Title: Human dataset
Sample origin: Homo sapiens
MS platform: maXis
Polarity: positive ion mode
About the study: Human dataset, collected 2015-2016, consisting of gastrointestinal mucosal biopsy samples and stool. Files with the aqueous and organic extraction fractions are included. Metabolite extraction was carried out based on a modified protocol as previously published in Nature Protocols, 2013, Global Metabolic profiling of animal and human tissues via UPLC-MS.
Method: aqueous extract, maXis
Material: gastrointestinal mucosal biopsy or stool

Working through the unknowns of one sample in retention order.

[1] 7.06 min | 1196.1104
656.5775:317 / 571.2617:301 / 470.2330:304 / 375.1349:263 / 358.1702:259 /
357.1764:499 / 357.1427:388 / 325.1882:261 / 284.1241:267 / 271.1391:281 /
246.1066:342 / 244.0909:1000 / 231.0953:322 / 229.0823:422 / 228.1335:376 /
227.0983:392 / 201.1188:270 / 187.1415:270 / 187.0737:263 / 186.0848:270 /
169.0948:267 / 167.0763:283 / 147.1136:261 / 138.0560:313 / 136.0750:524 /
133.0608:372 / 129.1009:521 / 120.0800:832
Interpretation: Fragments with one fitting formula: 136.0750 C8H10NO+. Commonly read as 136.0750 (tyrosine immonium), though other structures fit.

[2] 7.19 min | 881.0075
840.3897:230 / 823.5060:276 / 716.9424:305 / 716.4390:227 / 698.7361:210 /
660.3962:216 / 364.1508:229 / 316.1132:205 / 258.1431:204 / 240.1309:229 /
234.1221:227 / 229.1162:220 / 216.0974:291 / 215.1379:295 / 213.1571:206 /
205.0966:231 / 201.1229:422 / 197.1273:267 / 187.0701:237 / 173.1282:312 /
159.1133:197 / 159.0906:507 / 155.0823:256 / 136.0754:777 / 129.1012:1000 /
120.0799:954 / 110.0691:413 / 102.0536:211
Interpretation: Fragments with one fitting formula: 159.0906 C10H11N2+, 136.0754 C8H10NO+, 102.0536 C4H8NO2+. Commonly read as 159.0906 (tryptophan immonium), 136.0754 (tyrosine immonium), though other structures fit.

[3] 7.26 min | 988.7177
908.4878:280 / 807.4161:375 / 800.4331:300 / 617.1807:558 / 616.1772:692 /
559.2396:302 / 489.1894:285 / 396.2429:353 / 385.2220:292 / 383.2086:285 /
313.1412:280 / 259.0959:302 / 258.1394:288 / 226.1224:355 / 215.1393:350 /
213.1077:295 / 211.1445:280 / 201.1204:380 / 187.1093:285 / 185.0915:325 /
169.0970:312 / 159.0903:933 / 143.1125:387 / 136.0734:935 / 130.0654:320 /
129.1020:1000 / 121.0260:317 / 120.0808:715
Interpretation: Fragments with one fitting formula: 159.0903 C10H11N2+. Commonly read as 159.0903 (tryptophan immonium), though other structures fit.

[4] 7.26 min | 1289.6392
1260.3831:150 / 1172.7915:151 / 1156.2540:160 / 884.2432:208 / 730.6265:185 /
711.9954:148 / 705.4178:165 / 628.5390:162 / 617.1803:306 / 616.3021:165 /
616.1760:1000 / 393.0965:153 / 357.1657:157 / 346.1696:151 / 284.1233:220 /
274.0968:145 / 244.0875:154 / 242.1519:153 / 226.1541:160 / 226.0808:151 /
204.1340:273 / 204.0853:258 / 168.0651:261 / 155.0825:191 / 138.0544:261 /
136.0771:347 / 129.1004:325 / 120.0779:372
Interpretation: Fragments with one fitting formula: 168.0651 C8H10NO3+, 138.0544 C7H8NO2+.

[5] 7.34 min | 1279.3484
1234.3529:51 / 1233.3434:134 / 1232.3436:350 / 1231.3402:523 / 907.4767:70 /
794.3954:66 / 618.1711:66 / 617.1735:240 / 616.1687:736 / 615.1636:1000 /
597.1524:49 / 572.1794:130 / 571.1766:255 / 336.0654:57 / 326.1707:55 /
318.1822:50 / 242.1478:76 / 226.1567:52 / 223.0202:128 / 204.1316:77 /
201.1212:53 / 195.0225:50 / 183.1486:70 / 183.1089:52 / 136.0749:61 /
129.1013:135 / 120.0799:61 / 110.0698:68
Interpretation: Losses from the precursor: CH4S to 1231.3402.

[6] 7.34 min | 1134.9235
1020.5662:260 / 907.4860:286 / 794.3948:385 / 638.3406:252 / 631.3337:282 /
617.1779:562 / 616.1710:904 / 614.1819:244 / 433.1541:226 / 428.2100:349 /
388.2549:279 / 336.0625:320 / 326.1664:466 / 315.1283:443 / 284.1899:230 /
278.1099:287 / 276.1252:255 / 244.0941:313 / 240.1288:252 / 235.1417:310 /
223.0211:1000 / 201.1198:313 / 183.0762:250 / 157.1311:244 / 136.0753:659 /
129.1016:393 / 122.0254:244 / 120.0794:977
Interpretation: Fragments with one fitting formula: 136.0753 C8H10NO+. Commonly read as 136.0753 (tyrosine immonium), though other structures fit.

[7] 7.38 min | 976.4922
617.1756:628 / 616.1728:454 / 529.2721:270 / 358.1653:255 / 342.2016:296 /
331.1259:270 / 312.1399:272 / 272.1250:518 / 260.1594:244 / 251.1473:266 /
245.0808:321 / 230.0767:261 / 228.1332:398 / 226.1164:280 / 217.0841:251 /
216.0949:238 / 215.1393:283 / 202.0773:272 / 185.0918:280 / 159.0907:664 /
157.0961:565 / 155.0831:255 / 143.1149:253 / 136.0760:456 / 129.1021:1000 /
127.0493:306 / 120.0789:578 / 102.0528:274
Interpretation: Fragments with one fitting formula: 159.0907 C10H11N2+, 127.0493 C5H7N2O2+. Commonly read as 159.0907 (tryptophan immonium), though other structures fit.

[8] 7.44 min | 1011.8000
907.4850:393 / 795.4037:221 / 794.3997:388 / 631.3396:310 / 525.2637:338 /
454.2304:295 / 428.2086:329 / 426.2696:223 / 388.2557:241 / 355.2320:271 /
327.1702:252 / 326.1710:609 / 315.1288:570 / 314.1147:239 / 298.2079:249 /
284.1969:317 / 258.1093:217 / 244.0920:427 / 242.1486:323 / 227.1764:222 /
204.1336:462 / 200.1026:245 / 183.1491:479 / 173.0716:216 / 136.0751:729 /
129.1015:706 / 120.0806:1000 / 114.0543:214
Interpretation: Fragments with one fitting formula: 136.0751 C8H10NO+, 114.0543 C5H8NO2+. Commonly read as 136.0751 (tyrosine immonium), though other structures fit.

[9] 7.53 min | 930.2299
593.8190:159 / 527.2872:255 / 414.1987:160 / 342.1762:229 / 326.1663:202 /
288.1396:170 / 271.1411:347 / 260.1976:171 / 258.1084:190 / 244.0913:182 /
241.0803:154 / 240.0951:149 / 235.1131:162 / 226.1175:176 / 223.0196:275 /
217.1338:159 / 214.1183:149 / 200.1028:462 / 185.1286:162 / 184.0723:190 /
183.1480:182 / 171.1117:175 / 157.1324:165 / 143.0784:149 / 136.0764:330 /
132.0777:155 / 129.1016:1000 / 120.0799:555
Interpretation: Not annotated.

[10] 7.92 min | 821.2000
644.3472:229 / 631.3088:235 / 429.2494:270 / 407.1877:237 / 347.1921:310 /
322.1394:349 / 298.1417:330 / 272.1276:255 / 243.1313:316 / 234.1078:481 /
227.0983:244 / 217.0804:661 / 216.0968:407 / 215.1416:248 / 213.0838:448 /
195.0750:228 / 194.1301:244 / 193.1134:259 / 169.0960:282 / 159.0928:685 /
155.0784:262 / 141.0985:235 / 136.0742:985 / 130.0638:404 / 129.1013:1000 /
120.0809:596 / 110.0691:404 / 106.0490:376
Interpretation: Fragments with one fitting formula: 130.0638 C9H8N+, 106.0490 C3H8NO3+. Commonly read as 130.0638 (indole methylene), though other structures fit.

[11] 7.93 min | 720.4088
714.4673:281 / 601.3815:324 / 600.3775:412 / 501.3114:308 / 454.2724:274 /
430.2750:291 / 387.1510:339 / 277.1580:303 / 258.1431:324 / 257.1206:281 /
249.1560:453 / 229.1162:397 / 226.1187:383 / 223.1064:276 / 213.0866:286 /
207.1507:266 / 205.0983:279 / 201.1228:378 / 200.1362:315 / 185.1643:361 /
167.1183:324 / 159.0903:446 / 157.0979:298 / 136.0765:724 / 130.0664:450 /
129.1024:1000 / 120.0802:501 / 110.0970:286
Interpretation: Fragments with one fitting formula: 159.0903 C10H11N2+. Commonly read as 159.0903 (tryptophan immonium), though other structures fit.

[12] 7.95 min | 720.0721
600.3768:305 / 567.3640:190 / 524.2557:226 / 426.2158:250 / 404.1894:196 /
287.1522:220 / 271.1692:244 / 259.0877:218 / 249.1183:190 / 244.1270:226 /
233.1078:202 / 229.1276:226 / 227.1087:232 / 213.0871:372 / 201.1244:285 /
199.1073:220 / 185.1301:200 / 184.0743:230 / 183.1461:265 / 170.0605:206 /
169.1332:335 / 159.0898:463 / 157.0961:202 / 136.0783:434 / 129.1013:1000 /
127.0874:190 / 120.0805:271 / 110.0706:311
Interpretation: Fragments with one fitting formula: 169.1332 C9H17N2O+, 110.0706 C5H8N3+. Commonly read as 110.0706 (histidine immonium), though other structures fit.

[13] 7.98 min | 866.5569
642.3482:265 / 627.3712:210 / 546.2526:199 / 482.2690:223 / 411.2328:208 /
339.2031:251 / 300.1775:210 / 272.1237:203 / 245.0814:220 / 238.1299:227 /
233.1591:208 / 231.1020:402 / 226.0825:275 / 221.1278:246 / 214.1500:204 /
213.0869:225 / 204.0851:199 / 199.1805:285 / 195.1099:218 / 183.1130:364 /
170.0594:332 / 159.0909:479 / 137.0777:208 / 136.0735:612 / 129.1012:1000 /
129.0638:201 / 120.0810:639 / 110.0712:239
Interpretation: Fragments with one fitting formula: 159.0909 C10H11N2+. Commonly read as 159.0909 (tryptophan immonium), though other structures fit.

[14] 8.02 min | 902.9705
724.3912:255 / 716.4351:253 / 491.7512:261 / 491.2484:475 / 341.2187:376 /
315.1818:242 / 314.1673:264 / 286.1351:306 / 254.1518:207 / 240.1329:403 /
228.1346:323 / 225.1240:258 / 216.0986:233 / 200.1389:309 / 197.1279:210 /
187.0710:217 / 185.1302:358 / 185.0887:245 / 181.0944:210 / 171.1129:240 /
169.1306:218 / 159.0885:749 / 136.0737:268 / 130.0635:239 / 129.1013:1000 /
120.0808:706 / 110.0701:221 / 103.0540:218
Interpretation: Fragments with one fitting formula: 110.0701 C5H8N3+, 103.0540 C8H7+. Commonly read as 110.0701 (histidine immonium), though other structures fit.

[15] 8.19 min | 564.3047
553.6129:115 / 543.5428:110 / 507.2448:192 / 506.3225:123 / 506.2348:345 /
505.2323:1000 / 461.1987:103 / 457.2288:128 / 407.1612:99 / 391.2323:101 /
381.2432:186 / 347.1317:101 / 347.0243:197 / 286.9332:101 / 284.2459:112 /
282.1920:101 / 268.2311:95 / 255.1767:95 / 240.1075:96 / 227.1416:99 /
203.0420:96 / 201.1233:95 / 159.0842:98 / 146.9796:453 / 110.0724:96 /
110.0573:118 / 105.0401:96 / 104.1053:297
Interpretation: Probably LPC 20:5, C28H48NO7P, as [M+Na]+.
